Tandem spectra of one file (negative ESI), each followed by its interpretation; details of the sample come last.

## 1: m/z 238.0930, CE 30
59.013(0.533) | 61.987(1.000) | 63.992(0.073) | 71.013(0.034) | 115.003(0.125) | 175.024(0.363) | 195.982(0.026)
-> Tentative composition C8H16NO7-. A better scan would help confirm this. The spectrum may be mixed. Eluted at 9.9 min.

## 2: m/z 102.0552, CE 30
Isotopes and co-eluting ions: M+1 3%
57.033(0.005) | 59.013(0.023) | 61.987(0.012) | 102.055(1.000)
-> Mass differences fit CH3NO to 57.033. Tentative composition C4H8NO2-. A better scan would help confirm this. Eluted at 9.9 min.

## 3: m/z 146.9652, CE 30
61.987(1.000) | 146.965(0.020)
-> Likely inorganic or metal-containing ion. Eluted at 10.0 min.

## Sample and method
Source: Mus musculus
Mass spectrometer: Thermo Q Exactive HF-X Orbitrap
This injection: treatment: fasting 18 h; extract: acetonitrile/methanol/water 4/4/2; genotype: hepatic Pptc7 knockout; method: HILIC negative mode; material: Liver
Project: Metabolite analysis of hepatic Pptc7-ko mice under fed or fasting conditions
